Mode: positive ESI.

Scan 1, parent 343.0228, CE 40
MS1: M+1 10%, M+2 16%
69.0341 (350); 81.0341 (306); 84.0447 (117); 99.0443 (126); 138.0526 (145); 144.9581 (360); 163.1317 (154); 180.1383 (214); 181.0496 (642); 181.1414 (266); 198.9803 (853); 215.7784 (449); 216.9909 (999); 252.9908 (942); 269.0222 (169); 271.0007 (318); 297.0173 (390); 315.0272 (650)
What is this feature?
Losses from the precursor: CH2O2 to 297.0173, C2H2O3 to 269.0222. Small ions: 99.0443 C5H7O2+, 84.0447 C4H6NO+, 81.0341 C5H5O+, 69.0341 C4H5O+. RT 4.9 min.

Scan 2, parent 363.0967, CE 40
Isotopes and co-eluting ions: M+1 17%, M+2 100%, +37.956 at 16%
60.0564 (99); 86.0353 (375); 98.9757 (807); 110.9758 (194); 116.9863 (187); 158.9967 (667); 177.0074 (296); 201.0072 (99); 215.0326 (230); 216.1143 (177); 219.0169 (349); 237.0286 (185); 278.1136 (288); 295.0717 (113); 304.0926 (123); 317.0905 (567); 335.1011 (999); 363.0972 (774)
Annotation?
Not annotated. RT 4.9 min.

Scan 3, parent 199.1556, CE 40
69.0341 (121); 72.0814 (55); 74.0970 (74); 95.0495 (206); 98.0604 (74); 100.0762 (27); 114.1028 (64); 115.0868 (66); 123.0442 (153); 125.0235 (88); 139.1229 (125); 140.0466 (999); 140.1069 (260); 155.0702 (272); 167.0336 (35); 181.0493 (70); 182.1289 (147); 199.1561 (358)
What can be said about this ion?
Ion C9H19N4O+, likely [M+H]+ of C9H18N4O; structure open. Much of the strong signal is not assigned to this ion. The spectrum may be mixed. RT 4.9 min.

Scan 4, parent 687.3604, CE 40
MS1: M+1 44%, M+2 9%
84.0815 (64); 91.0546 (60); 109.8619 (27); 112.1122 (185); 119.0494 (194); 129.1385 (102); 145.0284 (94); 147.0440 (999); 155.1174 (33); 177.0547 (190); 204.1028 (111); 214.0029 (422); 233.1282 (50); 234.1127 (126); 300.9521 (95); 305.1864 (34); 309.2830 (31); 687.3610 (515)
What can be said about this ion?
Small ions: 129.1385 C7H17N2+, 112.1122 C7H14N+, 91.0546 C7H7+, 84.0815 C5H10N+. RT 4.9 min.

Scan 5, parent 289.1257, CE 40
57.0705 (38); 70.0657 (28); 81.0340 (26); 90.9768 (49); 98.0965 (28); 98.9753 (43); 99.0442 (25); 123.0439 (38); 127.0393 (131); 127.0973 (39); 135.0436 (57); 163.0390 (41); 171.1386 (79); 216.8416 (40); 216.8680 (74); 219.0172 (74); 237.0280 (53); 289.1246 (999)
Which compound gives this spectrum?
Small ions: 99.0442 C5H7O2+, 98.0965 C6H12N+, 81.0340 C5H5O+, 70.0657 C4H8N+, 57.0705 C4H9+. The spectrum may be mixed. RT 4.9 min.

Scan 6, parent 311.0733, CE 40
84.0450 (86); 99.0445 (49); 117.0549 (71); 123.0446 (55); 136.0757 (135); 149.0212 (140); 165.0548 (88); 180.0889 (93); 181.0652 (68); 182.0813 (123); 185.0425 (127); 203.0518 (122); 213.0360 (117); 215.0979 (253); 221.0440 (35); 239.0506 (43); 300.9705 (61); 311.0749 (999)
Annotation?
Best ion formula, uncertain: C12H16NaO8+. The spectrum may be mixed. RT 4.9 min.

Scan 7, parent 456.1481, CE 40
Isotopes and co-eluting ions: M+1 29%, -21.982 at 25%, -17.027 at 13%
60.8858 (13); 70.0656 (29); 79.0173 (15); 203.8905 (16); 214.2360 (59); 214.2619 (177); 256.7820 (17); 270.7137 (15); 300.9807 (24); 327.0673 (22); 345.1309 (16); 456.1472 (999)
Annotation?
Best ion formula, uncertain: C18H27NNaO11+. Another ion of the same compound would help confirm this. RT 4.9 min.

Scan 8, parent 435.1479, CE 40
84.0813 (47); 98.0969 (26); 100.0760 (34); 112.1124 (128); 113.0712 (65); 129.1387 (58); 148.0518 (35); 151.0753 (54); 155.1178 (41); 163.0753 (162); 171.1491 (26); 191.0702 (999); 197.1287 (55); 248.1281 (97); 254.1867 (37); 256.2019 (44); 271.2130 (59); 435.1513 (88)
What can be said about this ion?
Small ions: 129.1387 C7H17N2+, 113.0712 C5H9N2O+, 112.1124 C7H14N+. The spectrum may be mixed. RT 4.9 min.

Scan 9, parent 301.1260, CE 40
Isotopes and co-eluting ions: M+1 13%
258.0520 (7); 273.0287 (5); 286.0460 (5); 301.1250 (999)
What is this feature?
Composition C12H22NaO7+; not identified further. May be an in-source fragment. RT 4.9 min.

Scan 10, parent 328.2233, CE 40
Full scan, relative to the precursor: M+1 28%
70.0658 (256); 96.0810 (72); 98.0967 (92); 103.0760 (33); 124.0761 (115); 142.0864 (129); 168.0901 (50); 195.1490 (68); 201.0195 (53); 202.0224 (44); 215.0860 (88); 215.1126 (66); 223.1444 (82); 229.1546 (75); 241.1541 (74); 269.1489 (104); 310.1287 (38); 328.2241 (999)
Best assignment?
Candidate ion formulas, none certain: C16H30N3O4+ (score 0.41, explains 74%). Small ions: 124.0761 C7H10NO+, 103.0760 C5H11O2+, 98.0967 C6H12N+, 96.0810 C6H10N+, 70.0658 C4H8N+. RT 4.9 min.

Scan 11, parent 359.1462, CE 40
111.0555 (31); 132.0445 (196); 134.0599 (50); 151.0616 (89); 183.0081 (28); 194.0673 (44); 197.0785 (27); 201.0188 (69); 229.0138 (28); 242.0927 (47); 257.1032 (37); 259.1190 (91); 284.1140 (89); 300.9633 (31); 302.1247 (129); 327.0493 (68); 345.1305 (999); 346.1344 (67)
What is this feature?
Candidate ion formulas, none certain: C16H27N2O3S2+ (score 0.11, explains 76%). The spectrum may be mixed. RT 4.9 min.

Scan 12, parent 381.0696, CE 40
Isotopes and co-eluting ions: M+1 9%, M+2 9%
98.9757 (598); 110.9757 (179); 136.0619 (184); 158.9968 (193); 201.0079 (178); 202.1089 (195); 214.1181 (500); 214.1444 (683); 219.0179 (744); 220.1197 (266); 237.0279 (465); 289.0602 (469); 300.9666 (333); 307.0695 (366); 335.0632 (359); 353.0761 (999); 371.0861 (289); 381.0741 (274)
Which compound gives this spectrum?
Losses from the precursor: CO to 353.0761, C2H2O3 to 307.0695, C6H10O5 to 219.0179, C6H12O6 to 201.0079. RT 4.9 min.

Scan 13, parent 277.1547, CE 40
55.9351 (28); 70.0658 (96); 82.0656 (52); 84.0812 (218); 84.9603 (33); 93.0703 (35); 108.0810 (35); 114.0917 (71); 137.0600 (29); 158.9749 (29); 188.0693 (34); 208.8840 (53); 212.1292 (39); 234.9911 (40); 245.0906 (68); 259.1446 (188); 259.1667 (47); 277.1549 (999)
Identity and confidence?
Best ion formula, uncertain: C15H21N2O3+. A better scan would help confirm this. The spectrum may be mixed. RT 4.9 min.
Assigned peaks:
70.0658 C4H8N+
82.0656 C5H8N+
84.0812 C5H10N+
93.0703 C7H9+
108.0810 C7H10N+
114.0917 C6H12NO+
137.0600 C8H9O2+
212.1292 C11H18NO3+ loss of C4H3N
259.1446 C15H19N2O2+ loss of H2O
277.1549 precursor

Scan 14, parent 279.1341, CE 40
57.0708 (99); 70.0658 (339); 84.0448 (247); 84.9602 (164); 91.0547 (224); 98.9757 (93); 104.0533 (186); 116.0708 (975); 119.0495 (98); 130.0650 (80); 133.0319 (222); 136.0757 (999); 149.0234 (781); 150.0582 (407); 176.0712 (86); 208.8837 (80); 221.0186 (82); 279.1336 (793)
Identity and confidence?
Likely tyrosyl-proline, NC(Cc1ccc(O)cc1)C(=O)N1CCCC1C(=O)O or a close isomer (C14H18N2O4, [M+H]+). The spectrum may be mixed. RT 4.9 min.
Assigned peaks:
57.0708 C4H9+
70.0658 C4H8N+
84.0448 C4H6NO+
91.0547 C7H7+
116.0708 C5H10NO2+
119.0495 C8H7O+
130.0650 C9H8N+
136.0757 C8H10NO+
149.0234 C8H5O3+
176.0712 C10H10NO2+
279.1336 precursor
Ranked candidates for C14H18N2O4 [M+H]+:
tyrosyl-proline, NC(Cc1ccc(O)cc1)C(=O)N1CCCC1C(=O)O, p=72%
none of these, p=28%

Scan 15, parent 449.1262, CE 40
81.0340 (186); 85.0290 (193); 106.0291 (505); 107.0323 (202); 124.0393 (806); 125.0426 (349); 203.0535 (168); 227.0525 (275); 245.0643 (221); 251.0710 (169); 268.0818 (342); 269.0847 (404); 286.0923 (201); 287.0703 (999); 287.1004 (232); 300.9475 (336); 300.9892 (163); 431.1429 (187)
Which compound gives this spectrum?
Best ion formula, uncertain: C16H26NaO13+. Another ion of the same compound would help confirm this. The spectrum may be mixed. RT 4.9 min.

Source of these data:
Organism: Triticum aestivum
MS platform: Thermo Q Exactive HF-X Orbitrap
Method: positive polarity, C18
Material: grain
Extract: 80% methanol
Strain: Zhengmai 7698
This injection: chromatography: Reversed phase; Thermo Hypersil GOLD C18 (100 x 2.1mm, 1.9um); cultivar: ZM7698
Study: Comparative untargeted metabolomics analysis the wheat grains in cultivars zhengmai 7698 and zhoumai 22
